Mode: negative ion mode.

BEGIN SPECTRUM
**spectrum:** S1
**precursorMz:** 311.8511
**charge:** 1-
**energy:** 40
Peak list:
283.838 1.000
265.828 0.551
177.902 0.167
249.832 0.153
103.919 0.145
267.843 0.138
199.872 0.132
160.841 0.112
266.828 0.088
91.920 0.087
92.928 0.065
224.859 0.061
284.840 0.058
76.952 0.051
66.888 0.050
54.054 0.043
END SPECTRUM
Likely inorganic or metal-containing ion. The spectrum may be mixed. tR 2.1 min.

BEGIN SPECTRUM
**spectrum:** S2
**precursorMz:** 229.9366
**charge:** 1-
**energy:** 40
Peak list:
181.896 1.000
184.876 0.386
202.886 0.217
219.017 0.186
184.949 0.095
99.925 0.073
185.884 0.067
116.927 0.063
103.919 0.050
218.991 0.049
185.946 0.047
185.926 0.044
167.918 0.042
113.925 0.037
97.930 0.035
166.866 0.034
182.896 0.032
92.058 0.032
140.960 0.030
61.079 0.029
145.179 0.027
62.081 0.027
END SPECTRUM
Likely inorganic or metal-containing ion. The spectrum may be mixed. tR 2.1 min.

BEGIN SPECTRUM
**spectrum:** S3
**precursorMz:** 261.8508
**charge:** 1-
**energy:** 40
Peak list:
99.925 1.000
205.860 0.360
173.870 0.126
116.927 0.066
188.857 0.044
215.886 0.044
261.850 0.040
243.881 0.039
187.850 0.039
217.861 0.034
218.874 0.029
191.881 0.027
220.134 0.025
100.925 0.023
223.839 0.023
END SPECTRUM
Likely inorganic or metal-containing ion. tR 2.1 min.

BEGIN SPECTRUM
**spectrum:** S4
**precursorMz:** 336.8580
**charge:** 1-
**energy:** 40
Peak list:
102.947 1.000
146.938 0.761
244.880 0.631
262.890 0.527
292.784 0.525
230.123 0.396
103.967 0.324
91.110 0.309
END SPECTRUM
Likely inorganic or metal-containing ion. tR 2.1 min.

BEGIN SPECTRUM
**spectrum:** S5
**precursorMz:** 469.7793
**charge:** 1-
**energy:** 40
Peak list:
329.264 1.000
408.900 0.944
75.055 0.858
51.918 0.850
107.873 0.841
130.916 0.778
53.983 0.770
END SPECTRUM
Likely inorganic or metal-containing ion. tR 2.1 min.

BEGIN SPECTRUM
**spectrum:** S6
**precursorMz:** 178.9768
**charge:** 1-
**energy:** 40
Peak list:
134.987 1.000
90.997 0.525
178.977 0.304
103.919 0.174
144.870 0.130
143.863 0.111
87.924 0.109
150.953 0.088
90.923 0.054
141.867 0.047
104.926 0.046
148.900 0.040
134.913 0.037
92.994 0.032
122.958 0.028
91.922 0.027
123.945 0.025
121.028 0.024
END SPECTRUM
Likely inorganic or metal-containing ion. tR 2.1 min.

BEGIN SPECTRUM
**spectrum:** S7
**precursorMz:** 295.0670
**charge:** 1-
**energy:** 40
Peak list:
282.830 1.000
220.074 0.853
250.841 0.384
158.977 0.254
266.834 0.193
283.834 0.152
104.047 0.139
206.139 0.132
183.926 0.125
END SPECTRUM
Likely inorganic or metal-containing ion. This scan alone may not settle the call. The spectrum may be mixed. tR 2.1 min.

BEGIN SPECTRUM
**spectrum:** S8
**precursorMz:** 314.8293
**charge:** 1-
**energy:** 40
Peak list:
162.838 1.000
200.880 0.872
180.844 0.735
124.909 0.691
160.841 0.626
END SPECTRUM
Likely inorganic or metal-containing ion. The spectrum may be mixed. tR 2.1 min.

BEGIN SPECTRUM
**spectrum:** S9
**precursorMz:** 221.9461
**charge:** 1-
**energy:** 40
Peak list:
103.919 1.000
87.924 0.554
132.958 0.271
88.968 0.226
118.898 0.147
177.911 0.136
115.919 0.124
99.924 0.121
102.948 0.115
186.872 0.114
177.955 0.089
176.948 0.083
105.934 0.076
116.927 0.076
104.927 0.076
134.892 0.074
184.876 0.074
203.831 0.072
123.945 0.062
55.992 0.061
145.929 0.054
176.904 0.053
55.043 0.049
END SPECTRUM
Likely inorganic or metal-containing ion. tR 2.1 min.

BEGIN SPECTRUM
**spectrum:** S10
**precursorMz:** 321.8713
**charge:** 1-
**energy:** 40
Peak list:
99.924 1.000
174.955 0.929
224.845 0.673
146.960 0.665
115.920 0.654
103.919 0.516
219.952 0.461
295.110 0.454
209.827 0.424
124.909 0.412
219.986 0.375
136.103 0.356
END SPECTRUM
Likely inorganic or metal-containing ion. tR 2.1 min.

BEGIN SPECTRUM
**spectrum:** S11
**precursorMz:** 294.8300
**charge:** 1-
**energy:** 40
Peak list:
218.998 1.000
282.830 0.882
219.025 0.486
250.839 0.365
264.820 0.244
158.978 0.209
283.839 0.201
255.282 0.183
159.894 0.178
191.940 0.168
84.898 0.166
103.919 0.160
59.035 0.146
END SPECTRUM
Likely inorganic or metal-containing ion. The spectrum may be mixed. tR 2.1 min.

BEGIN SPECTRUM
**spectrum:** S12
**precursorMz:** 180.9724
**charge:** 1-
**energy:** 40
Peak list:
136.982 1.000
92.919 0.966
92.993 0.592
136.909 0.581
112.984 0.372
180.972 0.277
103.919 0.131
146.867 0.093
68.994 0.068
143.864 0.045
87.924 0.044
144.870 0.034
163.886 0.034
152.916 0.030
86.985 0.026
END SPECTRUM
Likely inorganic or metal-containing ion. tR 2.1 min.

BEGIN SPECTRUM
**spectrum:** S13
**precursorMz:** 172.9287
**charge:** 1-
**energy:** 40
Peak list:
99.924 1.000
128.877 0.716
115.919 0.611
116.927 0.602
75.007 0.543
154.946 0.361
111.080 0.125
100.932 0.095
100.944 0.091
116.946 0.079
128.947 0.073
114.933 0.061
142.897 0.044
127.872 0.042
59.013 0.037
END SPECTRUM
Likely inorganic or metal-containing ion. The spectrum may be mixed. tR 2.1 min.

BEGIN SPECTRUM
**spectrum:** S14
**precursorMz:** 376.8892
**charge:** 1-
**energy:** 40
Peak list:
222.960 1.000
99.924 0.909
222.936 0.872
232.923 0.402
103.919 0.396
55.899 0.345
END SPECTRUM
Likely inorganic or metal-containing ion. tR 2.1 min.

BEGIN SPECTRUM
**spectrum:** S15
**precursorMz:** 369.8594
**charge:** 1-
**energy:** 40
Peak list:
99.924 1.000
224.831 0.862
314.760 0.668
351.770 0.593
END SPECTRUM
Likely inorganic or metal-containing ion. The spectrum may be mixed. tR 2.1 min.

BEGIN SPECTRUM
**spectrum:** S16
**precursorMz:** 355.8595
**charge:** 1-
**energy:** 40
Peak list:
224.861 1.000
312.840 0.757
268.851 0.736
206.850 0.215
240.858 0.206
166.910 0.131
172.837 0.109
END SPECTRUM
Likely inorganic or metal-containing ion. tR 2.1 min.

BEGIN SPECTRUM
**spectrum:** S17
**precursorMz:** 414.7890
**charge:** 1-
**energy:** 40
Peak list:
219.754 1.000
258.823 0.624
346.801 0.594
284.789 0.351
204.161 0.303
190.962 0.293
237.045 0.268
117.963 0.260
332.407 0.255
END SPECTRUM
Likely inorganic or metal-containing ion. tR 2.1 min.

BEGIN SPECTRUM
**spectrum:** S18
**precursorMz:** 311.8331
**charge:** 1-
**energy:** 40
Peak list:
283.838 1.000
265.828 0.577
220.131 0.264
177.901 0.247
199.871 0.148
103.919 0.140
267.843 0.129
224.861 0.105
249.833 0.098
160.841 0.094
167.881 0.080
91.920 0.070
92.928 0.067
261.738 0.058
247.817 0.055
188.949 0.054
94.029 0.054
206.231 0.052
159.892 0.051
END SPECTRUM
Likely inorganic or metal-containing ion. tR 2.1 min.

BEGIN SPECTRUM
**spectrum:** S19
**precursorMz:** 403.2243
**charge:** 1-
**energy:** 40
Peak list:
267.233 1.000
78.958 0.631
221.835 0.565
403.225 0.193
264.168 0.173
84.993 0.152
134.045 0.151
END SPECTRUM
Tentative composition C20H36O6P-. This scan alone may not settle the call. The spectrum may be mixed. tR 2.1 min.
Structure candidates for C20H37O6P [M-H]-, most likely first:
- CCCCCCC1CC1CCCCCCCC(=O)OCC1COP(=O)(O)O1 0.16
- CCCCCCCC=CCCCCCCCC(=O)OCC1COP(=O)(O)O1 (in silico) 0.04
- something else 0.80

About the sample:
Sample origin: Edwardsiella tarda
Mass spectrometer: Agilent 6470A
This injection: medium: M9 minimal medium; strain: ATCC 15947; treatment: control (no arginine); material: Bacterial cells; time: 5 h; sample source: Wild-type
Data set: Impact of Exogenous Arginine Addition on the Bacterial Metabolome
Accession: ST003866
